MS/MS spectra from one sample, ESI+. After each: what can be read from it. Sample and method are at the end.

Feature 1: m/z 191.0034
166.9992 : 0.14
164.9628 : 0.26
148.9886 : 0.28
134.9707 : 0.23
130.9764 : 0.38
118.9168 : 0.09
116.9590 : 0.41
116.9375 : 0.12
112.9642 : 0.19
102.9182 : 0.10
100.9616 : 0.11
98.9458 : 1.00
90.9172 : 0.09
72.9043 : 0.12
Reads as inorganic or metal-containing ion. Retention time: 9.6 min.

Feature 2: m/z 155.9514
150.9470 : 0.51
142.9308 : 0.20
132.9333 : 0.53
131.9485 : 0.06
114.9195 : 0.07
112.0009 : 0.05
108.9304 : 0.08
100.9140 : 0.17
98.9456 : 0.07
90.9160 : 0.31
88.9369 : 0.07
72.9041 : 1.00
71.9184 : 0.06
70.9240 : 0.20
Reads as inorganic or metal-containing ion. Retention time: 9.5 min.

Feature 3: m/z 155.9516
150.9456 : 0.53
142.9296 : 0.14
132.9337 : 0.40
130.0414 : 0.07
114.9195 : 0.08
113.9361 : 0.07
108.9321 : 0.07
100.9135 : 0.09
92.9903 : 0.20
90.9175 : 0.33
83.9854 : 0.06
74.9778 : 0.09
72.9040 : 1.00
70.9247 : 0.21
Reads as inorganic or metal-containing ion. Retention time: 9.5 min.

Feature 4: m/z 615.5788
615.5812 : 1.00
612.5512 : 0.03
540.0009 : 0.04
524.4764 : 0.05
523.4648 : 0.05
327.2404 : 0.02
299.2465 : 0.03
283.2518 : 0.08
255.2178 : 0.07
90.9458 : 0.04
Tentative composition C38H76N2NaO2+. A better scan would help confirm this. Retention time: 8.9 min.

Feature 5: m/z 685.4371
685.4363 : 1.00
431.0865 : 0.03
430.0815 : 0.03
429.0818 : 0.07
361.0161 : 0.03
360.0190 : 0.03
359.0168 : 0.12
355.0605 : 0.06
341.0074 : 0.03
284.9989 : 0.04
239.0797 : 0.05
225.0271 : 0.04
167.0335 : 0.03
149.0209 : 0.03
Tentative composition C42H63NaO4P+. This ion alone may not settle the call. Retention time: 8.9 min.

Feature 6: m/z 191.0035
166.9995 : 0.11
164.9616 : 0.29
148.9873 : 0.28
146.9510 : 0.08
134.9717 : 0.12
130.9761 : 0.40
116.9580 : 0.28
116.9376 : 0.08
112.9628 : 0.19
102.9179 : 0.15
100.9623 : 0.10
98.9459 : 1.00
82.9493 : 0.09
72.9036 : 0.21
Reads as inorganic or metal-containing ion. Retention time: 9.5 min.

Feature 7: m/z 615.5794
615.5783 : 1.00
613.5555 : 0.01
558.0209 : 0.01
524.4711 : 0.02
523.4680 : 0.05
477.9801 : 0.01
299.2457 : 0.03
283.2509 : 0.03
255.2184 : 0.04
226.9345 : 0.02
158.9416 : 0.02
Tentative composition C38H76N2NaO2+. A better scan would help confirm this. Retention time: 8.9 min.

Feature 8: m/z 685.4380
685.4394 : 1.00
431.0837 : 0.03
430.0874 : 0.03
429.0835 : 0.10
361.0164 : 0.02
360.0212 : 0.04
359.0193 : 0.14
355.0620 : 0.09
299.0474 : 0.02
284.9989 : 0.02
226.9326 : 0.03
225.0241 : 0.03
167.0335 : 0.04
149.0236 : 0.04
Ion formula C42H63NaO4P+; adduct and structure open. This ion alone may not settle the call. Retention time: 8.9 min.

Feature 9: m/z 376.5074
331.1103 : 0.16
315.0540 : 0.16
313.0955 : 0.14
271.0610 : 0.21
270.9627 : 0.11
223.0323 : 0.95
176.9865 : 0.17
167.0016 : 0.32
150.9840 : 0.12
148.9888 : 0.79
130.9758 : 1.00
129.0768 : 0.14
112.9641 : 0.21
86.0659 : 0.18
Reads as inorganic or metal-containing ion. A better scan would help confirm this. Retention time: 9.5 min.

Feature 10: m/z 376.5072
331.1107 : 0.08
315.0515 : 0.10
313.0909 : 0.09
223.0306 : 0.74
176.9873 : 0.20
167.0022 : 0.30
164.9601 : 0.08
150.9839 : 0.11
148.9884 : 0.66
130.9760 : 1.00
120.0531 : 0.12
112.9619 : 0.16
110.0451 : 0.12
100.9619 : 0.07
Reads as inorganic or metal-containing ion. A better scan would help confirm this. Retention time: 9.6 min.

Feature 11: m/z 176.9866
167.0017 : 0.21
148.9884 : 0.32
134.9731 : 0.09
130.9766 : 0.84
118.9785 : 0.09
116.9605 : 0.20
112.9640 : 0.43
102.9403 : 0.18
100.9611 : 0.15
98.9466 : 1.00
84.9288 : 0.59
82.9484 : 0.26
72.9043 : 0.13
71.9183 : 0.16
Reads as inorganic or metal-containing ion. Retention time: 9.6 min.

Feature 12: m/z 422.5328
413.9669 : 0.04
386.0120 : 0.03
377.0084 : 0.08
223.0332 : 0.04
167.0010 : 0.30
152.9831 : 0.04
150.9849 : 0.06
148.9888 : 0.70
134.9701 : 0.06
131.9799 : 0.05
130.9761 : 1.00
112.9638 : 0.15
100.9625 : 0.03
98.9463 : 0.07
Reads as inorganic or metal-containing ion. Retention time: 9.6 min.

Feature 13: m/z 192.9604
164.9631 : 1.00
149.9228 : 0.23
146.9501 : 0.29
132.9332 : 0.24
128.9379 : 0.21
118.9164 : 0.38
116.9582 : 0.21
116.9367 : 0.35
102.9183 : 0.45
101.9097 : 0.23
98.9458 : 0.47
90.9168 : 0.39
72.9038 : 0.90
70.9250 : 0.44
Reads as inorganic or metal-containing ion. Retention time: 9.5 min.

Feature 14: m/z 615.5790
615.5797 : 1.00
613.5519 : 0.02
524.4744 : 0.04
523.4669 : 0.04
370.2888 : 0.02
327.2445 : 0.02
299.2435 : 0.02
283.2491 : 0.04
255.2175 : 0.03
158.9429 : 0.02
Tentative composition C38H76N2NaO2+. A better scan would help confirm this. Retention time: 8.9 min.

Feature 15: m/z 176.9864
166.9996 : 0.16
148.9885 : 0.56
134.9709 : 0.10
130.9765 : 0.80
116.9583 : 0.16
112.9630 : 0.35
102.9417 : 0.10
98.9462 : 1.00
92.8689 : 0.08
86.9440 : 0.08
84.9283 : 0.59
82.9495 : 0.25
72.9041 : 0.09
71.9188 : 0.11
Reads as inorganic or metal-containing ion. Retention time: 9.5 min.

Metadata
Source given for the study: Skin microbe isolates
MS platform: impact HD
Medium: TSB
Extract: SPE HLB, 100% MeOH elution
Material: culture extract of skin isolate
Setting: human skin isolate
Project: Human Skin Microbiome Isolates
Tags: Microorganisms, Human skin, Skin isolates, Skin microbiome
Accession: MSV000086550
